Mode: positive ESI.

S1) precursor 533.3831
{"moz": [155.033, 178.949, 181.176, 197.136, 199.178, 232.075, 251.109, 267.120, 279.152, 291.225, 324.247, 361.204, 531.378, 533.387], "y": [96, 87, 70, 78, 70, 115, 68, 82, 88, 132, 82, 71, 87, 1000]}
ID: Best ion formula, uncertain: C30H54NaO6+. This ion alone may not settle the call. Retention 508 s.

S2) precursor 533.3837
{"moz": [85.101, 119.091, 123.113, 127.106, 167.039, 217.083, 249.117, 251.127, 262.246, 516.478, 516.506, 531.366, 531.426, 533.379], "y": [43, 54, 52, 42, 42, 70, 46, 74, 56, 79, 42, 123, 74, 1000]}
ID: Best ion formula, uncertain: C30H54NaO6+. This ion alone may not settle the call. Retention 510 s.

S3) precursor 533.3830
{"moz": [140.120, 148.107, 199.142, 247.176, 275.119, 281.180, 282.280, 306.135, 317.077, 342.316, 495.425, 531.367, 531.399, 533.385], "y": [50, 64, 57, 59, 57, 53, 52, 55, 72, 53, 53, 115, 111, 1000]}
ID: Best ion formula, uncertain: C30H54NaO6+. This ion alone may not settle the call. Retention 511 s.

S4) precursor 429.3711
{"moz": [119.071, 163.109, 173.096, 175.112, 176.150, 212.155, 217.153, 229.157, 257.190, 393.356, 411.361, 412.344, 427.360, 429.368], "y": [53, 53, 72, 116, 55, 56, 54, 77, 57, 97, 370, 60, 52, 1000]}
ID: Best ion formula, uncertain: C29H49O2+. Retention 512 s.

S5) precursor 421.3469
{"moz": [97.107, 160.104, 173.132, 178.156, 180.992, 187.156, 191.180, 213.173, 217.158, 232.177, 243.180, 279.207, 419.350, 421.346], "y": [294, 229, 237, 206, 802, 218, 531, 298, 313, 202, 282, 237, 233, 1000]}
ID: Best ion formula, uncertain: C30H45O+. A better scan would help confirm this. Much of the strong signal is not assigned to this ion. Retention 515 s.

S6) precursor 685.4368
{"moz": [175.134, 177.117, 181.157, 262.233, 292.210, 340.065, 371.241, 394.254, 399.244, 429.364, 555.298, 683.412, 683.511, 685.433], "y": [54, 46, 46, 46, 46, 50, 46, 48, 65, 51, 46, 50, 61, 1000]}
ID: Best ion formula, uncertain: C42H63NaO4P+. This ion alone may not settle the call. Retention 516 s.

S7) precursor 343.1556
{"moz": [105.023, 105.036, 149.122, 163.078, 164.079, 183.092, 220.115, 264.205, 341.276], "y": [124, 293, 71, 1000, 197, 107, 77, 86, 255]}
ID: Composition C20H23O5+; not identified further. A better scan would help confirm this. Much of the strong signal is not assigned to this ion. Retention 516 s.

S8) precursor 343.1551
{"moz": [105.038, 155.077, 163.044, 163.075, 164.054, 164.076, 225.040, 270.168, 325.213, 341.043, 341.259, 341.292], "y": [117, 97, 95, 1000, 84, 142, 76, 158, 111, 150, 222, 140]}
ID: [M+H]+ of C20H22O5, probably Di(propylene glycol) dibenzoate, CC(COCC(C)OC(=O)c1ccccc1)OC(=O)c1ccccc1. Retention 519 s.

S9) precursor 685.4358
{"moz": [99.080, 115.081, 127.112, 216.169, 283.266, 338.271, 339.280, 375.221, 429.251, 497.276, 533.336, 609.402, 683.481, 685.437], "y": [74, 123, 58, 58, 64, 57, 61, 66, 59, 67, 58, 70, 92, 1000], "annotation": ["C6H11O+", "", "C8H15O+", "", "", "", "", "", "", "", "", "", "", "C42H63NaO4P+ (precursor)"]}
ID: Likely formula C42H63O4P ([M+Na]+, ion C42H63NaO4P+). This ion alone may not settle the call. Estimated probability 0.75. Retention 520 s.

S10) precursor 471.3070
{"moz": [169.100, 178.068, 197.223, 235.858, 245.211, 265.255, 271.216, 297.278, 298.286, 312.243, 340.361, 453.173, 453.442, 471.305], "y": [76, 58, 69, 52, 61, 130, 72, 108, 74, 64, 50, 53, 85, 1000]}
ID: Best ion formula, uncertain: C27H44NaO5+. This ion alone may not settle the call. Retention 523 s.

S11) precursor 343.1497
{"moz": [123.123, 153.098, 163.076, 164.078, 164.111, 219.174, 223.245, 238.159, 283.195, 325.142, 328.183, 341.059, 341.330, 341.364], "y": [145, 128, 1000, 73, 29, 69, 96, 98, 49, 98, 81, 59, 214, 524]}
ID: Tentatively Di(propylene glycol) dibenzoate, CC(COCC(C)OC(=O)c1ccccc1)OC(=O)c1ccccc1 or a related isomer (C20H22O5, [M+H]+). Retention 535 s.

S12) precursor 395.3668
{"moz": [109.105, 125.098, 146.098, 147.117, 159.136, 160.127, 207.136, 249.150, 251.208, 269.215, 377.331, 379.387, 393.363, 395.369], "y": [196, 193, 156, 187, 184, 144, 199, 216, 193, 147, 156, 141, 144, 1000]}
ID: Small ions: 125.098 C8H13O+. Retention 538 s.

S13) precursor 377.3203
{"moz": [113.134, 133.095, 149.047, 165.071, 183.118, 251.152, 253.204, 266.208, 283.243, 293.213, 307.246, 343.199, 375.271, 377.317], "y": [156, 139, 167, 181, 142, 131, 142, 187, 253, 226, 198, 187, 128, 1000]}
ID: Best ion formula, uncertain: C28H41+. A better scan would help confirm this. Retention 539 s.

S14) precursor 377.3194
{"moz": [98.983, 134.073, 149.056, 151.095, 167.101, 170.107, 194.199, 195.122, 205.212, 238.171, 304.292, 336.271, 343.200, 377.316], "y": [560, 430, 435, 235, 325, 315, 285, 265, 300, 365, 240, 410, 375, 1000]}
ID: Best ion formula, uncertain: C28H41+. A better scan would help confirm this. Much of the strong signal is not assigned to this ion. Retention 540 s.

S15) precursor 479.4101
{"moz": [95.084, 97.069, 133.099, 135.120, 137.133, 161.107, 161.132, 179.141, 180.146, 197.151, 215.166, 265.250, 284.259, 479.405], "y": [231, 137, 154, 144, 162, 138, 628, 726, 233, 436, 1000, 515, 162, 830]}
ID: Best ion formula, uncertain: C30H55O4+. A better scan would help confirm this. Retention 541 s.

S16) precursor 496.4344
{"moz": [95.076, 137.124, 179.145, 180.133, 197.154, 215.122, 215.154, 265.248, 461.402, 479.332, 479.404, 480.378, 480.412, 481.418], "y": [85, 109, 403, 112, 269, 81, 173, 90, 82, 96, 1000, 133, 175, 75], "annotation": ["", "", "C12H19O+", "", "C12H21O2+", "", "", "", "C30H53O3+ (H2O + NH3 lost)", "", "C30H55O4+ (NH3 lost)", "", "", ""]}
ID: Best ion formula, uncertain: C30H58NO4+. This ion alone may not settle the call. Estimated probability 0.82. Retention 542 s.

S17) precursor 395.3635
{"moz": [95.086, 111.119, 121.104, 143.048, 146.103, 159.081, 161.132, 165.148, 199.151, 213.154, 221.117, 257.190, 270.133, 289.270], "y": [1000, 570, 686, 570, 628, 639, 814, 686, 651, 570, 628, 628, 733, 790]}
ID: Small ions: 111.119 C8H15+, 95.086 C7H11+. Retention 543 s.

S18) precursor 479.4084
{"moz": [95.087, 161.133, 163.078, 179.143, 180.154, 197.155, 215.162, 216.166, 265.246, 283.266, 284.276, 297.282, 461.389, 479.406], "y": [366, 431, 135, 1000, 159, 789, 765, 178, 210, 167, 110, 204, 110, 585], "annotation": ["C7H11+", "C12H17+", "", "C12H19O+", "", "C12H21O2+", "C12H23O3+", "", "", "C18H35O2+", "", "C19H37O2+", "", "C30H55O4+ (precursor)"]}
ID: Likely formula C30H54O4 ([M+H]+, ion C30H55O4+). Estimated probability 0.79. Retention 544 s.
Chance of each structure for C30H54O4 [M+H]+: CCCCCCCCC=CCCCCCCCC(=O)OCCCCCCCCC1CCC(=O)O1 (in silico): 6%; CCCCCCCCC=CCCCCCCCC(=O)OC(CCCCCC)CC1CCC(=O)O1 (in silico): 4%; CCCCCCCCC=CCCCCCCCC(=O)OC1CC(=O)OC(CCCCCCC)C1 (in silico): 3%; none of these: 87%

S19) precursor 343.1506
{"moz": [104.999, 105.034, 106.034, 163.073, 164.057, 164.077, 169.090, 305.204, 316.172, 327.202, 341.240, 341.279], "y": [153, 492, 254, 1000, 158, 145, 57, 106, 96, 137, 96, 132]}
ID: Composition C20H23O5+; not identified further. A better scan would help confirm this. Much of the strong signal is not assigned to this ion. Retention 550 s.

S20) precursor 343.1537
{"moz": [95.088, 105.032, 106.034, 163.015, 163.042, 163.076, 221.112, 341.025, 341.132, 341.262, 341.306], "y": [86, 104, 49, 107, 104, 1000, 61, 54, 43, 43, 32], "annotation": ["", "", "", "", "", "C10H11O2+", "", "", "", "", ""]}
ID: [M+H]+ of C20H22O5; best candidate, uncertain: Di(propylene glycol) dibenzoate, CC(COCC(C)OC(=O)c1ccccc1)OC(=O)c1ccccc1. A better scan would help confirm this. Estimated probability 0.56. Retention 551 s.
Chance of each structure for C20H22O5 [M+H]+: Di(propylene glycol) dibenzoate, CC(COCC(C)OC(=O)c1ccccc1)OC(=O)c1ccccc1: 56%; 2-(2-benzoyloxypropoxy)propyl benzoate, CC(COC(=O)c1ccccc1)OCC(C)OC(=O)c1ccccc1: 10%; 3-(3-benzoyloxypropoxy)propyl benzoate, O=C(OCCCOCCCOC(=O)c1ccccc1)c1ccccc1: 9%; 2-(1-benzoyloxypropan-2-yloxy)propyl benzoate, CC(COC(=O)c1ccccc1)OC(C)COC(=O)c1ccccc1: 8%; none of these: 17%

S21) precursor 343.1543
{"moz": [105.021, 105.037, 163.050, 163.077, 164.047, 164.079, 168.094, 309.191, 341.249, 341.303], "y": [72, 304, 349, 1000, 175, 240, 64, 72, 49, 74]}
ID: Best ion formula, uncertain: C20H23O5+. A better scan would help confirm this. Much of the strong signal is not assigned to this ion. Retention 553 s.

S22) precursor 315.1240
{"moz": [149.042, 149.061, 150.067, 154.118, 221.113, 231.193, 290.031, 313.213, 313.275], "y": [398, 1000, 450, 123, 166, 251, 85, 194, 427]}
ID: Best ion formula, uncertain: C18H19O5+. A better scan would help confirm this. Retention 562 s.

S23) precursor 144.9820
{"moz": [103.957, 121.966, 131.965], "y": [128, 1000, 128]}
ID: Probably not a sample metabolite as such: chromium adduct ion, CrC2H7NO3+. Estimated probability 0.86. Retention 566 s.

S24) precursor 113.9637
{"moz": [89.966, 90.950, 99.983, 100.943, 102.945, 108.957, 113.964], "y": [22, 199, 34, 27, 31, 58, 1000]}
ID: Probably not a sample metabolite as such: iron adduct ion, FeC2H4NO+. Estimated probability 0.96. Retention 600 s.

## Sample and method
Source given for the study: environmental samples
Acquired on: maXis
Run details: material: soil swab near human cadaver; treatment: cadaver decomposition; setting: temperate forest facility; method: reverse phase C18, positive ESI, maXis II
Title: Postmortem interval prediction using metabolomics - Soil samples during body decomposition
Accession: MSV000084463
